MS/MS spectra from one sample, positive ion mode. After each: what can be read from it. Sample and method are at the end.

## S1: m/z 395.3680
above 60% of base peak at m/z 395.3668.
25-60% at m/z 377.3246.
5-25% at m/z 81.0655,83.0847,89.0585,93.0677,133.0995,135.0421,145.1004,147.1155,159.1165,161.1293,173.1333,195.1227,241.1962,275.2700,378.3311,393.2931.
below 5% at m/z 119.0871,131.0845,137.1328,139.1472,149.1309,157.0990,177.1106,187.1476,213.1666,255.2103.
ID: Ion formula probably C29H47+. This scan alone may not settle the call. Retention 416 s.

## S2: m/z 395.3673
above 60% of base peak at m/z 395.3668 [C29H47+ precursor].
5-25% at m/z 81.0684,133.1002 [C10H13+],145.1003 [C11H13+],147.1168 [C11H15+],159.1155 [C12H15+],173.1311 [C13H17+].
below 5% at m/z 83.0834,85.1010 [C6H13+],95.0840 [C7H11+],105.0677,109.1021,111.1162 [C8H15+],119.0861,125.1303,135.1156 [C10H15+],157.1028,160.1195,161.1324 [C12H17+],185.1294,195.1235,199.1451,201.1628 [C15H21+],213.1624 [C16H21+],241.1940 [C18H25+],255.2061,315.3020 [C23H39+ (C6H8 lost)],377.3271.
ID: Ion formula probably C29H47+. Estimated probability 0.88. Retention 418 s.
Structure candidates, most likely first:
- Ikshusterol, CCC(CCC(C)C1CCC2C3C(O)C=C4CC(O)CCC4(C)C3CCC12C)C(C)C as [M+H-2H2O]+ 19%
- Stigmast-4-ene-3,6-diol, CCC(CCC(C)C1CCC2C3CC(O)C4=CC(O)CCC4(C)C3CCC12C)C(C)C as [M+H-2H2O]+ 4%
- CCC(CCC(C)C1CCC2C3C=CC4=CC=CCC4(C)C3CCC12C)C(C)C as [M+H]+ 4%
- something else 73%

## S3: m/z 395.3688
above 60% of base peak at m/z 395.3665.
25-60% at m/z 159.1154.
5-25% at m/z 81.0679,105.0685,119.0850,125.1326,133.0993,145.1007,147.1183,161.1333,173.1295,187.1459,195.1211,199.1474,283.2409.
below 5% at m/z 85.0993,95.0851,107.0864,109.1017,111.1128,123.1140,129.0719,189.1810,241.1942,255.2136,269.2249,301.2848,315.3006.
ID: Fragments with one fitting formula: 159.1154 C12H15+, 145.1007 C11H13+, 119.0850 C9H11+, 95.0851 C7H11+. No formula scored well. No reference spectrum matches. Retention 419 s.

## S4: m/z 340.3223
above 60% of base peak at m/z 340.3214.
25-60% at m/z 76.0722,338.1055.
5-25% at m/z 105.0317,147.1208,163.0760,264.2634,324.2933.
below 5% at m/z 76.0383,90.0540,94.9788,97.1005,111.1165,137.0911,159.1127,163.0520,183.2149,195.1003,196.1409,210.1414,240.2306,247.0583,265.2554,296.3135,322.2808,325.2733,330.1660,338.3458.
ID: Fragments with one fitting formula: 111.1165 C8H15+, 97.1005 C7H13+, 90.0540 C3H8NO2+, 76.0383 C2H6NO2+. No formula scored well. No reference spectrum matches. Retention 421 s.

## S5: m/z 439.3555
above 60% of base peak at m/z 189.1635 [C14H21+],191.1784 [C14H23+],203.1750,439.3529 [C30H47O2+ precursor].
25-60% at m/z 95.0850 [C7H11+],109.1005 [C8H13+],133.0996 [C10H13+],135.1154 [C10H15+],147.1161 [C11H15+],149.1312 [C11H17+],205.1939 [C15H25+],217.1936 [C16H25+],235.1702,249.1801.
5-25% at m/z 104.9060,123.1173,136.1228,159.1154 [C12H15+],161.1313 [C12H17+],192.1779,201.1643,210.1410,247.1581,250.1686,289.2195,369.3145 [C26H41O+ (C4H6O lost)],421.3342,437.2924.
ID: Ion formula probably C30H47O2+. Estimated probability 0.83. Retention 421 s.
Structure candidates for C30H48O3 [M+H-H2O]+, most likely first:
- Dulcioic acid, CC1C(C(=O)O)CCC2(C)CCC3(C)C(=CCC4C5(C)CCC(O)C(C)(C)C5CCC43C)C12 5%
- Maprounic acid b805169k075, CC1CCC2(C)CCC3(C)C(=CCC4C5(C)CCC(O)C(C)(C)C5CCC43C)C2C1C(=O)O 4%
- Ursolic acid (Malol), CC1CC(C(=O)O)C2CCC3(C)C(=CCC4C5(C)CCC(O)C(C)(C)C5CCC43C)C2C1C 3%
- something else 88%

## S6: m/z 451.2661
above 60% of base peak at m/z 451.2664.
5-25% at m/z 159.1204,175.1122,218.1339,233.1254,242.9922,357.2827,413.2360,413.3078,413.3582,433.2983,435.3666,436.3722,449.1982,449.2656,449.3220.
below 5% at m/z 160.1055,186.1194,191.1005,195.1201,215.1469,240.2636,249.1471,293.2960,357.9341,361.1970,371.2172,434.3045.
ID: Ion formula probably C23H40NaO7+. Another ion of the same compound would help confirm this. Retention 421 s.

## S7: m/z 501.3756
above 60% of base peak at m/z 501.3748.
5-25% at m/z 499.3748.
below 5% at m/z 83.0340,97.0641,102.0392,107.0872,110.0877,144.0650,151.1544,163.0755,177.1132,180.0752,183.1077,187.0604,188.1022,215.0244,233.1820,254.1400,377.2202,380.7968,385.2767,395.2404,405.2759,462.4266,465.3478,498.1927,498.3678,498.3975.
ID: Ion formula probably C26H54NaO7+. Another ion of the same compound would help confirm this. Retention 422 s.

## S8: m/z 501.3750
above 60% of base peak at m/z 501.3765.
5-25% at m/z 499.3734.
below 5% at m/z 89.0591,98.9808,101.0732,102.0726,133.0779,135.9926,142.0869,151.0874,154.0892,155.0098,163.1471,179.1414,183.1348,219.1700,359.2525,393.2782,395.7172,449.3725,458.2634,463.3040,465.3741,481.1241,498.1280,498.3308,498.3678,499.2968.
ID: Fragments with one fitting formula: 163.1471 C12H19+, 89.0591 C4H9O2+. No formula scored well. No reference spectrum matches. Retention 423 s.

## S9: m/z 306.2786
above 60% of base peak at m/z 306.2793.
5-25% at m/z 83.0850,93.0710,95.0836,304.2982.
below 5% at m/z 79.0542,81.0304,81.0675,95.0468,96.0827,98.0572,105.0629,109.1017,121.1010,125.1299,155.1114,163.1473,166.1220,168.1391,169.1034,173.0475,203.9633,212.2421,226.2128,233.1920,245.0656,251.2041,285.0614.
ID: Ion formula probably C20H36NO+. Retention 427 s.

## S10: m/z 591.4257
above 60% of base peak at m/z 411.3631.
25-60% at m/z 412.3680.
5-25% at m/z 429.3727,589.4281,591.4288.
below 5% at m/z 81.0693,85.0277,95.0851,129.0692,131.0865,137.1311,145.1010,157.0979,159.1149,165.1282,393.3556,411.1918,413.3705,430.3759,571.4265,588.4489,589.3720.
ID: C35H59O7+; most likely C35H58O7 as [M+H]+. No structure assigned. Retention 428 s.

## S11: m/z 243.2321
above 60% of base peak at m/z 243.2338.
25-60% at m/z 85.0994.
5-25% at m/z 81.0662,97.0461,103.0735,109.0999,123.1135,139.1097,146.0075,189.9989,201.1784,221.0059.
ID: C15H31O2+; most likely C15H30O2 as [M+H]+. No structure assigned. Retention 428 s.

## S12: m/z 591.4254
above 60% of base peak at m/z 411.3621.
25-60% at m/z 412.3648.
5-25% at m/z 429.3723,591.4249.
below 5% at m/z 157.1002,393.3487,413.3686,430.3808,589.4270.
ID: Ion formula probably C35H59O7+. This scan alone may not settle the call. Retention 429 s.

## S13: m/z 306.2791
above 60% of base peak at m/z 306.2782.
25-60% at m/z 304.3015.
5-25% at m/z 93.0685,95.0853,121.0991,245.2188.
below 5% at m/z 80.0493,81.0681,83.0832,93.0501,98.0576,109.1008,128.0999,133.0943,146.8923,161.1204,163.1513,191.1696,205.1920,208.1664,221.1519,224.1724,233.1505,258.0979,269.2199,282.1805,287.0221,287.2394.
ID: Ion formula probably C20H36NO+. Retention 429 s.

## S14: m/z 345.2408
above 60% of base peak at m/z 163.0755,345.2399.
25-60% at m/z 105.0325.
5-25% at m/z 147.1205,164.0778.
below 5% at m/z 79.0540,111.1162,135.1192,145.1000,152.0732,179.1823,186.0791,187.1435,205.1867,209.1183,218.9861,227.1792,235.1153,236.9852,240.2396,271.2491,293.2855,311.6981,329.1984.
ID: Composition C22H33O3+; not identified further. This scan alone may not settle the call. Retention 429 s.

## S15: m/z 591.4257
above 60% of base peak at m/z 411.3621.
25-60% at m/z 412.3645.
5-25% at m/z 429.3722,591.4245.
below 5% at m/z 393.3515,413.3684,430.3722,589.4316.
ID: Ion formula probably C35H59O7+. This scan alone may not settle the call. Retention 430 s.

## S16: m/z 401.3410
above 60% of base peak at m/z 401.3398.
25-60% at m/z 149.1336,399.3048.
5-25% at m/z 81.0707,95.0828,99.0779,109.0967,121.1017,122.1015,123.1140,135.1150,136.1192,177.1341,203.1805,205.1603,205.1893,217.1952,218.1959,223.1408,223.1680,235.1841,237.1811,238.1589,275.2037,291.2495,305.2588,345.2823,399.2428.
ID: Ion formula probably C27H45O2+. Retention 430 s.

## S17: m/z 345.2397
above 60% of base peak at m/z 163.0753 [C10H11O2+],345.2377 [C20H34NaO3+ precursor].
5-25% at m/z 105.0328 [C7H5O+],164.0757,315.3029.
below 5% at m/z 75.0461,111.1072,125.1313 [C9H17+],137.1342,149.1361,162.9693,163.0445,164.0470,165.0817,177.0845,191.1784 [C14H23+],216.1227,217.1932 [C16H25+],235.1722,241.2050,255.0667,257.1750,263.1909,265.2602,267.2593,327.2184,327.2847,343.2221.
ID: Ion formula probably C20H34NaO3+. This scan alone may not settle the call. Estimated probability 0.84. Retention 431 s.

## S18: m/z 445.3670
above 60% of base peak at m/z 165.0900 [C10H13O2+].
25-60% at m/z 445.3715.
5-25% at m/z 166.0935,299.2822,367.3000,409.3510,425.3426,427.3479,443.3134,443.3572.
below 5% at m/z 95.0831,97.0995,101.0683,137.0949 [C9H13O+],142.9490,157.1161,176.0939,187.1383,204.0666,205.1239,211.1438,219.1830,261.2185,286.2509,300.2588,410.4533,423.1668,426.3350.
ID: C29H49O3+; most likely C29H48O3 as [M+H]+. No structure assigned. Likely class: Prenol lipids. Estimated probability 0.81. Retention 432 s.

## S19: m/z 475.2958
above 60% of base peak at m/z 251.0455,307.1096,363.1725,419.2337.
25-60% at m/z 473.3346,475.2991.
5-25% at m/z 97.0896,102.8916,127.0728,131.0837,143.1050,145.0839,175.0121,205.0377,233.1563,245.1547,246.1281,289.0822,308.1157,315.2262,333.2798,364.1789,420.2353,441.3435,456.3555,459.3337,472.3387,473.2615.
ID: Composition C28H44O4P+; not identified further. This scan alone may not settle the call. Retention 433 s.

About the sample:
Organism: Homo sapiens
Acquired on: maXis
Study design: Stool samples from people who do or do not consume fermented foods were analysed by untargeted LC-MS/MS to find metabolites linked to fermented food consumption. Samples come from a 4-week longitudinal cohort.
Material: feces
Study: Danone fermentation study
Accession: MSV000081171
